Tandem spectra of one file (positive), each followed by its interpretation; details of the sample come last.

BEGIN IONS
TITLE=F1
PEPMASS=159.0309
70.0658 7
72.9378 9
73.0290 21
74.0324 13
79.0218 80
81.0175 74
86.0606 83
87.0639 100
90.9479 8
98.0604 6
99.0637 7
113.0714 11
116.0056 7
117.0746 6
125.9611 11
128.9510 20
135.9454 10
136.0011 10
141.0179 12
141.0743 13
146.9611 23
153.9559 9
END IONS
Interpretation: Low-mass fragments fit 98.0604 C5H8NO+, 73.0290 C3H5O2+, 70.0658 C4H8N+. No confident formula. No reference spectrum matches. Retention 2.3 min.

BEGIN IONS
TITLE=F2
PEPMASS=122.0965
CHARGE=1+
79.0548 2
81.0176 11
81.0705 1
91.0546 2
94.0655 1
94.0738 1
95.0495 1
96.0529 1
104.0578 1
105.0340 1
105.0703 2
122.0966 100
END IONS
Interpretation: Tentative composition C8H12N+. Retention 2.6 min.

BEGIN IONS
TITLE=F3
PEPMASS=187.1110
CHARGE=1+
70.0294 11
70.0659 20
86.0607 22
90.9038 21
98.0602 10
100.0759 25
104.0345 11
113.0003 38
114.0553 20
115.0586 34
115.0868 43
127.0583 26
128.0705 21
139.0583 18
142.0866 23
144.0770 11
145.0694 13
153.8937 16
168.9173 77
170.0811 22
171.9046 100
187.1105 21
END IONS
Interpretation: No confident formula. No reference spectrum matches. Retention 3.2 min.

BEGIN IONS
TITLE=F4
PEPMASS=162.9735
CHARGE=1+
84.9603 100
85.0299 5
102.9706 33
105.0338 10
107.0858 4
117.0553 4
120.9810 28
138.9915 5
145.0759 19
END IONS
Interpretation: Reads as calcium adduct ion (CaC3H7O3S+). Retention 3.2 min.

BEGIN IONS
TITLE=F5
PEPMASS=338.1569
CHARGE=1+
86.0606 7 C4H8NO+
97.0289 3
98.0604 3
128.0707 11 C6H10NO2+
150.0774 100
192.0879 8 C8H10N5O+
338.1569 16 C13H20N7O4+ (precursor)
END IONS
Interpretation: Ion C13H20N7O4+, likely [M+H]+ of C13H19N7O4; structure open. Likely class: Purine nucleosides. Retention 2.9 min.

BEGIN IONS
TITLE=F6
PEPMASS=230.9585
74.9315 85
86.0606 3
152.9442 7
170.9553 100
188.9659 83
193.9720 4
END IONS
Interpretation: Reads as inorganic or metal-containing ion. Retention 2.4 min.

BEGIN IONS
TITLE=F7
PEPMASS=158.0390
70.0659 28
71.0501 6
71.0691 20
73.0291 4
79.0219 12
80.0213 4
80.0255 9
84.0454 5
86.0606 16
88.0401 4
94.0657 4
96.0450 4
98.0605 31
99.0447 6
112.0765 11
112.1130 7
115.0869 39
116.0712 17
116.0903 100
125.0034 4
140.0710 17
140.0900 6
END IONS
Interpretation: Low-mass fragments fit 99.0447 C5H7O2+, 98.0605 C5H8NO+, 70.0659 C4H8N+. No confident formula. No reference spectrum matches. Retention 3.0 min.

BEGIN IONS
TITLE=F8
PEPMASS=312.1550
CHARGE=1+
70.0655 4 C4H8N+
123.0919 100 C7H11N2+
195.1127 17 C10H15N2O2+
212.1394 66 C10H18N3O2+
213.1247 4 C10H17N2O3+ (C4H5NO2 lost)
312.1554 78 C14H22N3O5+ (precursor)
END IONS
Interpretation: Tentative composition C14H22N3O5+. Another ion of the same compound would help confirm this. Retention 3.3 min.

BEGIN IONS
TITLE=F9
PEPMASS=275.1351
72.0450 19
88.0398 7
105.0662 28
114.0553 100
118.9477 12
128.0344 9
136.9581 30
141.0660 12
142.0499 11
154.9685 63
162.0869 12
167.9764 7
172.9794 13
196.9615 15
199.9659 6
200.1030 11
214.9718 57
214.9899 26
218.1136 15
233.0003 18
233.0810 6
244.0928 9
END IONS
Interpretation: Neutral losses: C2H5NO2 to 200.1030. Low-mass fragments fit 142.0499 C6H8NO3+, 141.0660 C6H9N2O2+, 128.0344 C5H6NO3+, 114.0553 C5H8NO2+, 105.0662 C3H9N2O2+, 88.0398 C3H6NO2+, 72.0450 C3H6NO+. No confident formula. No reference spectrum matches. Retention 3.2 min.

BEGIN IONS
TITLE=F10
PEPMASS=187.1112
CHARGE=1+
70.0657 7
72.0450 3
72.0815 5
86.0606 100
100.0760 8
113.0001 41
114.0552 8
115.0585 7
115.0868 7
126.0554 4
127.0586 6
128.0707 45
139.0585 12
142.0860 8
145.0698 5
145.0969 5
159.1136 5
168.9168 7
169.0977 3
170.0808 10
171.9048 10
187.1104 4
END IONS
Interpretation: No confident formula. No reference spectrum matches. Retention 2.8 min.

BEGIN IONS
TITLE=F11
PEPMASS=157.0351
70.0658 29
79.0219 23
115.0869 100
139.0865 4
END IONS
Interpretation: No confident formula. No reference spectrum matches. Retention 2.9 min.

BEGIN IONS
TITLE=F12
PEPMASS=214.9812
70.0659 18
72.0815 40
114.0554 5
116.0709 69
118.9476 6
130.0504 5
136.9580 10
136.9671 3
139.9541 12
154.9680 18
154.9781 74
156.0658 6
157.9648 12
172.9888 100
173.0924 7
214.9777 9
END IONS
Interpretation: No confident formula. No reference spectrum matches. Retention 2.5 min.

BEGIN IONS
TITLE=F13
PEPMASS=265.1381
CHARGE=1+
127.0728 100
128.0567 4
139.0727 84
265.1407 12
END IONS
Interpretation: Tentatively Nc1nc(N)nc(NCNc2nc(N)nc(N)n2)n1 or a related isomer (C7H12N12, [M+H]+). Retention 3.3 min.
Ranked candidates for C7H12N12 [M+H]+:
Nc1nc(N)nc(NCNc2nc(N)nc(N)n2)n1, p=0.42
other, p=0.58

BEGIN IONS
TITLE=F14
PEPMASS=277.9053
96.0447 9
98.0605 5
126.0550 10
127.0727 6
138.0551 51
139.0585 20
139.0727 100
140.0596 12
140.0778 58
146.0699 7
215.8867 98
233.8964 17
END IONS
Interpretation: No confident formula. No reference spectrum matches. Retention 2.6 min.

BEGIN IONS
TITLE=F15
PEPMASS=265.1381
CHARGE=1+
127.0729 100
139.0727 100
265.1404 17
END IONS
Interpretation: Tentatively Nc1nc(N)nc(NCNc2nc(N)nc(N)n2)n1 or a related isomer (C7H12N12, [M+H]+). Retention 2.4 min.
Ranked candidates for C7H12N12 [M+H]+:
Nc1nc(N)nc(NCNc2nc(N)nc(N)n2)n1, p=0.42
other, p=0.58

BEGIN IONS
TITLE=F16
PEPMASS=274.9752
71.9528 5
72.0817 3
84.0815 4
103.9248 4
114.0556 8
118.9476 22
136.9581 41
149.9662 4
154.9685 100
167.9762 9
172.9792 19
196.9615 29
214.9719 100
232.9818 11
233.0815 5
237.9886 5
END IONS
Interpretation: Reads as inorganic or metal-containing ion. Retention 2.5 min.

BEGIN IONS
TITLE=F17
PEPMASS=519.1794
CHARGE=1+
138.0551 7 C7H8NO2+
202.8492 4
226.0695 15 C8H13NNaO5+
244.0800 17 C8H15NNaO6+
316.0674 4 C12H14NO9+
316.1012 18 C11H19NNaO8+
346.1118 5 C12H21NNaO9+
429.1463 7
447.1589 23 C16H28N2NaO11+ (C3H4O2 lost)
519.1794 100 C19H32N2NaO13+ (precursor)
END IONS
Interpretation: [M+Na]+ of C19H32N2O13, probably (NAG)(NAM)-None, CC(=O)NC1C(OC2C(CO)OC(O)C(NC(C)=O)C2OC(C)C(=O)O)OC(CO)C(O)C1O. Likely class: Organooxygen compounds. Retention 3.2 min.
Ranked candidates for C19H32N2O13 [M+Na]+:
(NAG)(NAM)-None, CC(=O)NC1C(OC2C(CO)OC(O)C(NC(C)=O)C2OC(C)C(=O)O)OC(CO)C(O)C1O, p=0.73
CC(=O)NC(C=O)C(OC(C)C(=O)O)C(OC1OC(CO)C(O)C(O)C1NC(C)=O)C(O)CO, p=0.10
beta-MurNAc-(1->4)-GlcpNAc, CC(=O)NC1C(O)OC(CO)C(OC2OC(CO)C(O)C(OC(C)C(=O)O)C2NC(C)=O)C1O, p=0.03
other, p=0.14

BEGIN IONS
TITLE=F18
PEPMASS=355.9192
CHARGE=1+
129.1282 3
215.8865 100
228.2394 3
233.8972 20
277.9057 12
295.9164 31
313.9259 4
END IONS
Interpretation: Reads as inorganic or metal-containing ion. Retention 2.6 min.

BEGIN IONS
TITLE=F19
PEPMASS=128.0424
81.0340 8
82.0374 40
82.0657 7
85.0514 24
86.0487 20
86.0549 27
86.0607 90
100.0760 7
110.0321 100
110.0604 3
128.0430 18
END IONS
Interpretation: Neutral losses: H2O to 110.0321, CH2O2 to 82.0374. Low-mass fragments fit 82.0657 C5H8N+. No confident formula. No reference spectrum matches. Retention 2.5 min.

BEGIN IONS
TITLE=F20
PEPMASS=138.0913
80.0501 1 C5H6N+ (C3H6O lost)
82.0658 2 C5H8N+ (C3H4O lost)
91.0546 1 C7H7+ (CH5NO lost)
92.0497 1 C6H6N+ (C2H6O lost)
93.0703 2 C7H9+ (CH3NO lost)
94.0655 3 C6H8N+ (C2H4O lost)
95.0496 1 C6H7O+ (C2H5N lost)
95.0733 1
95.0860 2 C7H11+ (HNCO lost)
96.0448 9 C5H6NO+ (C3H6 lost)
96.0810 1 C6H10N+ (C2H2O lost)
97.0291 1
110.0603 3 C6H8NO+ (C2H4 lost)
110.0967 2 C7H12N+ (CO lost)
120.0446 14
121.0281 1
121.0650 1 C8H9O+ (NH3 lost)
123.0680 1
138.0913 100 C8H12NO+ (precursor)
END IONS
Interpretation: Ion formula C8H12NO+; adduct and structure open. Retention 3.1 min.

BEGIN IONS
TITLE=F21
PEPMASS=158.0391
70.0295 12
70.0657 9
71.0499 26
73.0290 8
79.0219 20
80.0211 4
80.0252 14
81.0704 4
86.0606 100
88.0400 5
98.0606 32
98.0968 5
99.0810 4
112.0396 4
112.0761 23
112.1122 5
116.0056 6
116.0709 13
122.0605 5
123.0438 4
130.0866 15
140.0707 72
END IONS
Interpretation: Low-mass fragments fit 122.0605 C7H8NO+, 98.0606 C5H8NO+, 71.0499 C4H7O+, 70.0657 C4H8N+, 70.0295 C3H4NO+. No confident formula. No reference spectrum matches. Retention 2.5 min.

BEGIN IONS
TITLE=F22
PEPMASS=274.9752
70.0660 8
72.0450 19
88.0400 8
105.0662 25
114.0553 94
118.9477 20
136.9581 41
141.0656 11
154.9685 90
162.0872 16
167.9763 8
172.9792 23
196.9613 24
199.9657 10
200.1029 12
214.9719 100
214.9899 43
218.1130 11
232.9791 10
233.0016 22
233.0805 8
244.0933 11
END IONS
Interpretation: Low-mass fragments fit 72.0450 C3H6NO+. No confident formula. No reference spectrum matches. Retention 3.0 min.

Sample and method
Organism listed for the study: Streptomyces
MS platform: Q Exactive
Extract: methanol
Title: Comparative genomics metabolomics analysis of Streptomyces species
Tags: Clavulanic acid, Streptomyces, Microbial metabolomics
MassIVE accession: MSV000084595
